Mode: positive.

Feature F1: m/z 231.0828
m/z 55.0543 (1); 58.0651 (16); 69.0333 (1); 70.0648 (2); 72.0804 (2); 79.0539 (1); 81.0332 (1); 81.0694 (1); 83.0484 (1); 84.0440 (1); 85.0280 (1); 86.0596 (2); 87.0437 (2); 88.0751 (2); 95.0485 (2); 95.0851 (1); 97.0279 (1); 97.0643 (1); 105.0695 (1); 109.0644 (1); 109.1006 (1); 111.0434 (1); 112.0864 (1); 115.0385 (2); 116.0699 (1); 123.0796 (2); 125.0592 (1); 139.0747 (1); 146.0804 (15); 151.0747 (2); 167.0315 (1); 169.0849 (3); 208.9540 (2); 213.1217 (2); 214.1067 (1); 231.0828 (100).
Fragments with one fitting formula: 95.0485 C6H7O+, 88.0751 C4H10NO+, 87.0437 C4H7O2+. Formula: undetermined. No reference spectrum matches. Retention time: 0.9 min.

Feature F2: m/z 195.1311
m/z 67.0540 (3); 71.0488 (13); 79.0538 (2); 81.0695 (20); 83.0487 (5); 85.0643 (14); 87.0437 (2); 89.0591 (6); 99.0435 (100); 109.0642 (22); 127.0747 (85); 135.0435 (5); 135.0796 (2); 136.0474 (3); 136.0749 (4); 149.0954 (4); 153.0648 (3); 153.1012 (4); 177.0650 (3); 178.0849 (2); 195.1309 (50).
Formula: undetermined. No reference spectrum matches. Retention time: 0.9 min.

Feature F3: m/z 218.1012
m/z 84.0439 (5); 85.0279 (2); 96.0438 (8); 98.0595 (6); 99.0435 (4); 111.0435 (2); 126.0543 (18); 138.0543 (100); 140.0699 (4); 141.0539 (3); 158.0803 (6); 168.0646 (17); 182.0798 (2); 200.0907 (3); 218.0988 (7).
Tentatively COC1C(CO)OC(O)C(NC(C)=O)C1O or a related isomer (C9H17NO6, [M+H-H2O]+). Retention time: 0.9 min.
Structure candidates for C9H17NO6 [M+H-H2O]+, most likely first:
  0.16 COC1C(CO)OC(O)C(NC(C)=O)C1O
  0.16 COC1C(O)C(CO)OC(O)C1NC(C)=O
  0.09 COCC1OC(O)C(NC(C)=O)C(O)C1O
  0.07 Methyl 2-acetamido-2-deoxy-glucopyranoside, COC1OC(CO)C(O)C(O)C1NC(C)=O
  0.52 something else

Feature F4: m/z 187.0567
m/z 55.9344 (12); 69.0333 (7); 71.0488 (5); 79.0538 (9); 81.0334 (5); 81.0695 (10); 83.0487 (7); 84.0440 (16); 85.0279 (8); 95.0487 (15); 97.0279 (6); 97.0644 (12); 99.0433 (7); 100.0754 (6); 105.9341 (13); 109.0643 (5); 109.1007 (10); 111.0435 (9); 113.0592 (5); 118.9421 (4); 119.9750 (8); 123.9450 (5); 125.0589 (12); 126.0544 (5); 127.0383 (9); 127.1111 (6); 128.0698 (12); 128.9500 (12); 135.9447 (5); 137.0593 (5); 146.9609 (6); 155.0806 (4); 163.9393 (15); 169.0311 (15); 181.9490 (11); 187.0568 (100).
Ion formula probably C6H12NaO5+. This scan alone may not settle the call. Retention time: 1.0 min.

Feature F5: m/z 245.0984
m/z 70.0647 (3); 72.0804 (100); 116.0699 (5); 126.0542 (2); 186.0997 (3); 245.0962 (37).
Fragments with one fitting formula: 116.0699 C5H10NO2+. Formula: undetermined. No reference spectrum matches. Retention time: 1.0 min.

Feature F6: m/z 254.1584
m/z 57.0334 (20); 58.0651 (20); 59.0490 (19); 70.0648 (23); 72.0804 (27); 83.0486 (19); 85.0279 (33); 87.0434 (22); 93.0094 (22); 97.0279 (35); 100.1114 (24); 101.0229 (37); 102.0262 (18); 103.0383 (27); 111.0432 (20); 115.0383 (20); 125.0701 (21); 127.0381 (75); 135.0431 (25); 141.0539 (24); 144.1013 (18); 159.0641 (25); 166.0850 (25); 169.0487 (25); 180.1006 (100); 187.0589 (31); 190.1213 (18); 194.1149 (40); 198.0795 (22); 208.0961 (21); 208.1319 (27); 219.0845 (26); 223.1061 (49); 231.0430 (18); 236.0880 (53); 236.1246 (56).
Ion formula probably C10H24NO6+. Retention time: 1.0 min.

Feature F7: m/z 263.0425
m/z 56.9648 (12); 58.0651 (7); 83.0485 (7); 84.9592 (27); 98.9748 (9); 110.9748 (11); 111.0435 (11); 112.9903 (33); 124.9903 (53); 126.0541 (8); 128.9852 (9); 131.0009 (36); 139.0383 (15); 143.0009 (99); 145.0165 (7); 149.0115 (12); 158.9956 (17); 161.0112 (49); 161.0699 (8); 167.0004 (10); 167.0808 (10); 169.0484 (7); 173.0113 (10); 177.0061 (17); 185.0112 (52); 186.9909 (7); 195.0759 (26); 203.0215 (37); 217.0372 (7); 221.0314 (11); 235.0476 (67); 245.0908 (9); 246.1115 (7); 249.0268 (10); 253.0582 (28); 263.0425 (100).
Likely calcium adduct ion: CaC8H15O7+. Retention time: 1.0 min.

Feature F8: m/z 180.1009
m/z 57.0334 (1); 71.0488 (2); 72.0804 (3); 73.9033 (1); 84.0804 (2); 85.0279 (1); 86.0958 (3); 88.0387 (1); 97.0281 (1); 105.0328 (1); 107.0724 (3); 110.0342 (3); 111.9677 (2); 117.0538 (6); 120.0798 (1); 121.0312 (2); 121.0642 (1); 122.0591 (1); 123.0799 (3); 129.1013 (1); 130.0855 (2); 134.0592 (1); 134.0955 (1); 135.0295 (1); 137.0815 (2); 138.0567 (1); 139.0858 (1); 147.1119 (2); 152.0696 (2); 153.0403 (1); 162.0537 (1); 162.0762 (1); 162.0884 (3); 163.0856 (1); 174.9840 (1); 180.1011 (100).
Neutral losses: C2H4 to 152.0696, CH2O2 to 134.0955, C2H6O to 134.0592, C2H4O2 to 120.0798. Ion formula C10H14NO2+; adduct and structure open. Retention time: 1.0 min.

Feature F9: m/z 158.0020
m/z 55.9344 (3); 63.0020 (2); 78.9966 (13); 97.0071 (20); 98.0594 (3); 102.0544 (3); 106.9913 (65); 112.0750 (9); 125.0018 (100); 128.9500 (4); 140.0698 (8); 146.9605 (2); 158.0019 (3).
Formula: undetermined. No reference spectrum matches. Retention time: 1.0 min.

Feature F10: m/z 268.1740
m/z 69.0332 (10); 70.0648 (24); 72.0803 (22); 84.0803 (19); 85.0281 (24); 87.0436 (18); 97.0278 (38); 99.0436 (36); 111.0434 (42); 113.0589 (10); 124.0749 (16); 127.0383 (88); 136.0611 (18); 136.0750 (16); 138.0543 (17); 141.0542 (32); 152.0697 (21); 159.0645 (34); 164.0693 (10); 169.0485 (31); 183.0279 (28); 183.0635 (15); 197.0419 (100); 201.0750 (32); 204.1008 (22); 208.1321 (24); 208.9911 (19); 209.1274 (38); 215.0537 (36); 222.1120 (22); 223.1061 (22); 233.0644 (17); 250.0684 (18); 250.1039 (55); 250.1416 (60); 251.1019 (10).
Ion formula probably C11H26NO6+. This spectrum alone may not be enough to confirm it. Retention time: 1.1 min.

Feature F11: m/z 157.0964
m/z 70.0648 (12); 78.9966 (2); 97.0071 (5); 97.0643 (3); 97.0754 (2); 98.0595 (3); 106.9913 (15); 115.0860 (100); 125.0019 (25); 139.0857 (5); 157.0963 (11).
Neutral losses: C2H2O to 115.0860. Likely formula C7H12N2O2 ([M+H]+, ion C7H13N2O2+). Retention time: 1.1 min.
Structure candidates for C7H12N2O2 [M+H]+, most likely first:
  0.33 CC(=O)NC1CCCNC1=O
  0.67 something else

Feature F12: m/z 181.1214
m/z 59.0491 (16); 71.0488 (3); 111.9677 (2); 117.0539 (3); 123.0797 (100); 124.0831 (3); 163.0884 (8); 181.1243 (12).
Likely formula C11H16O2 ([M+H]+, ion C11H17O2+). Retention time: 1.1 min.

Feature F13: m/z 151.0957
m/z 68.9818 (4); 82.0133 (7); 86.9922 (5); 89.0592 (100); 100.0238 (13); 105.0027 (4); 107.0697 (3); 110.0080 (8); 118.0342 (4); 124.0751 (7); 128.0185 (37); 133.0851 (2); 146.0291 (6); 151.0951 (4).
Likely Triethylene glycol, OCCOCCOCCO (C6H14O4, [M+H]+). Retention time: 1.1 min.
Structure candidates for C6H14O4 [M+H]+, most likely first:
  0.76 Triethylene glycol, OCCOCCOCCO
  0.24 something else

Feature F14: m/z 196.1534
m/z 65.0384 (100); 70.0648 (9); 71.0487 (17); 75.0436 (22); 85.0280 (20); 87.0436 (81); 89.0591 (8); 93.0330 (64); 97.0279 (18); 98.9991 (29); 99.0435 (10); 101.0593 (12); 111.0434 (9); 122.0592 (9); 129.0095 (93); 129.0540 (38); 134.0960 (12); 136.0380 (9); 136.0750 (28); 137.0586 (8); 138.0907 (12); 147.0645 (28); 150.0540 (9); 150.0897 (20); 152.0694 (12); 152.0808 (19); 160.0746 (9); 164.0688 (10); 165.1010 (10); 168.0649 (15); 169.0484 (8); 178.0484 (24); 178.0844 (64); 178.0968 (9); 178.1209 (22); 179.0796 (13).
Ion formula probably C8H22NO4+. This spectrum alone may not be enough to confirm it. Retention time: 1.1 min.

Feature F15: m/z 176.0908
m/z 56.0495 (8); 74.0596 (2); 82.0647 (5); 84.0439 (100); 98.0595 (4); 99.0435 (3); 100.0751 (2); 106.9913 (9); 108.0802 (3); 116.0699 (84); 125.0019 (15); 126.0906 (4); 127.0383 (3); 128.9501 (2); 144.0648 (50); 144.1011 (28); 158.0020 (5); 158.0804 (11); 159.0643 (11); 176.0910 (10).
Neutral losses: NH3 to 159.0643, H2O to 158.0804, CH4O to 144.0648, C2H4O2 to 116.0699. Tentatively dimethyl 2-aminopentanedioate, COC(=O)CCC(N)C(=O)OC (C7H13NO4, [M+H]+). Class: Carboxylic acids and derivatives. Retention time: 1.1 min.
Structure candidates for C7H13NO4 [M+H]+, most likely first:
  0.68 dimethyl 2-aminopentanedioate, COC(=O)CCC(N)C(=O)OC
  0.32 something else

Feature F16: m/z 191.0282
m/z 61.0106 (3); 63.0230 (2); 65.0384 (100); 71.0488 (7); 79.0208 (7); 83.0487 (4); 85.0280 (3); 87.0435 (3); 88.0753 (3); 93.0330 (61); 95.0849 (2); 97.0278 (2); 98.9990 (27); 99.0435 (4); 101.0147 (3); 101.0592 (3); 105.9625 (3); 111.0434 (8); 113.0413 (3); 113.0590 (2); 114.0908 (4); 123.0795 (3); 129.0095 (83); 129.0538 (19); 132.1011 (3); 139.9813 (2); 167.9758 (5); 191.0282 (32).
Fragments with one fitting formula: 65.0384 C5H5+. Tentative formulas, best first: C7H12O2PS+, score 0.08. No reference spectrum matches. Retention time: 1.1 min.

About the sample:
Source given for the study: environmental samples
Method: laboratory 30
Extract: PPL solid-phase extraction
Material: algae extract 45% in marine DOM
Title: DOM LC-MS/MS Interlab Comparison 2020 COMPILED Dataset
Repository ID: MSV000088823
